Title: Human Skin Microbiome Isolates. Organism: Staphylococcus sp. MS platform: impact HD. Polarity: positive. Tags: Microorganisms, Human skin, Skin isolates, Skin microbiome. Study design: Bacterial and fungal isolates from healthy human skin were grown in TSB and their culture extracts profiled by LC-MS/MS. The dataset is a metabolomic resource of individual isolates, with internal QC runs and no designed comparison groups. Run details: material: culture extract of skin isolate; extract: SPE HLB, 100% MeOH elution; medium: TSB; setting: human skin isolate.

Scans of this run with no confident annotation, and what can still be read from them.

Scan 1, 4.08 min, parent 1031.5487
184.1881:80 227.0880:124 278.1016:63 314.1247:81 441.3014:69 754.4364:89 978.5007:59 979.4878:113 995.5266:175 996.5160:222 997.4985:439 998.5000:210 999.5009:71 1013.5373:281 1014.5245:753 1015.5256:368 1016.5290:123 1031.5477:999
Neutral losses: H2O to 1013.5373, 2 H2O to 995.5266.

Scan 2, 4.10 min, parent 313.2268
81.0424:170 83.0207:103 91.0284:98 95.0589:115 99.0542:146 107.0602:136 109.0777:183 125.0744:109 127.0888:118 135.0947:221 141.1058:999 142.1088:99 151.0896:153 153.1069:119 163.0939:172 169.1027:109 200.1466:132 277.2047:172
Neutral losses: 2 H2O to 277.2047. Low-mass fragments fit 107.0602 C6H7N2+.

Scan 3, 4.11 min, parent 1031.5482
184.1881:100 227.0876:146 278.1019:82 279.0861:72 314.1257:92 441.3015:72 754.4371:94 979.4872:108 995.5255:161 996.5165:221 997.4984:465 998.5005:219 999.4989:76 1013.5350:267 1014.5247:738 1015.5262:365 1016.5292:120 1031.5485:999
Neutral losses: H2O to 1013.5350, 2 H2O to 995.5255.

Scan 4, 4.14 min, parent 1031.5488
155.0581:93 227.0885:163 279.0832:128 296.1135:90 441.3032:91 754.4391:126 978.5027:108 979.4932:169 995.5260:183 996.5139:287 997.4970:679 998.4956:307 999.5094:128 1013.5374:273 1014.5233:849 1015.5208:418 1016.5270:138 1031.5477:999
Neutral losses: H2O to 1013.5374, 2 H2O to 995.5260.

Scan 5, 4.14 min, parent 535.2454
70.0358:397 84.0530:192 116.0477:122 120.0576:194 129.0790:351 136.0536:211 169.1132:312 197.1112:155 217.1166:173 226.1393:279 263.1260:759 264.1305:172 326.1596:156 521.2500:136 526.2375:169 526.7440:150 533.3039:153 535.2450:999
Unassigned.

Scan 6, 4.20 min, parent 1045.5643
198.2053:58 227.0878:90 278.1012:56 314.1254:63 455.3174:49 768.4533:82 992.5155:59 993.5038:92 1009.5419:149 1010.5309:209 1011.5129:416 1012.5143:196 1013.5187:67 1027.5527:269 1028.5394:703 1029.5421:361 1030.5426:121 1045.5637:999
Neutral losses: H2O to 1027.5527, 2 H2O to 1009.5419.

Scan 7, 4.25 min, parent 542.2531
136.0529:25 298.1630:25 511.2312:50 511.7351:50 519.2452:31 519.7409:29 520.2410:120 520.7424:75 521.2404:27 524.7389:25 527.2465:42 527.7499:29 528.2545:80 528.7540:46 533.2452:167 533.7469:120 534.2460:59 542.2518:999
Unassigned.

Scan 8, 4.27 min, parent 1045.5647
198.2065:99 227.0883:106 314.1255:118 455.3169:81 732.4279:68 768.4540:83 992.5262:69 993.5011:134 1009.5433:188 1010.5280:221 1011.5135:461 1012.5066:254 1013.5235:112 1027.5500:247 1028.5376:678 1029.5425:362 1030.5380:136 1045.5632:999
Neutral losses: NH3 to 1028.5376, H2O to 1027.5500, H2O + NH3 to 1010.5280, 2 H2O to 1009.5433.
